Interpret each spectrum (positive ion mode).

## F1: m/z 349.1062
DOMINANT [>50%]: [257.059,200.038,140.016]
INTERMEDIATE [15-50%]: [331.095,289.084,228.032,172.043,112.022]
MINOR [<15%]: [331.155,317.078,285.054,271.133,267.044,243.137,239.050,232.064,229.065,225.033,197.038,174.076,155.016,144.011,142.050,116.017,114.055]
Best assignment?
Small ions: 142.050 C6H8NO3+, 114.055 C5H8NO2+. No formula scored well. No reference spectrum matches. Retention 360 s.

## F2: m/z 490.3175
DOMINANT [>50%]: [490.318 [C28H44NO6+ (precursor)],110.097 [C7H12N+]]
INTERMEDIATE [15-50%]: [472.306 [C28H42NO5+ (H2O lost)]]
MINOR [<15%]: [423.175,416.316,395.127,377.164,363.145,363.107,349.129,345.134,335.113,331.118,303.123 [C17H19O5+ (C11H25NO lost)],303.087,289.108 [C16H17O5+],285.112,275.092 [C15H15O5+],271.096,247.096,231.102 [C14H15O3+],229.086 [C14H13O3+],167.071 [C9H11O3+],151.075 [C9H11O2+],109.065 [C7H9O+],95.086 [C7H11+],95.050 [C6H7O+],93.070 [C7H9+],91.055 [C7H7+],81.071 [C6H9+]]
Which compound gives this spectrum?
Tentative composition C28H44NO6+. Confidence 0.62. Retention 403 s.

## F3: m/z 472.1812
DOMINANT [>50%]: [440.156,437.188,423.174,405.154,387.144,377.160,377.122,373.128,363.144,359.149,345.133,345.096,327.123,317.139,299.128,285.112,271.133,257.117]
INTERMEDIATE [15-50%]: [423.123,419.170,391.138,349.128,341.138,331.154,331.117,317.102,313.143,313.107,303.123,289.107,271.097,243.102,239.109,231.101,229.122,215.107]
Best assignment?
Tentative composition C21H30NO11+. Retention 391 s.

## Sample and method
Source given for the study: environmental samples
Mass spectrometer: Q Exactive
This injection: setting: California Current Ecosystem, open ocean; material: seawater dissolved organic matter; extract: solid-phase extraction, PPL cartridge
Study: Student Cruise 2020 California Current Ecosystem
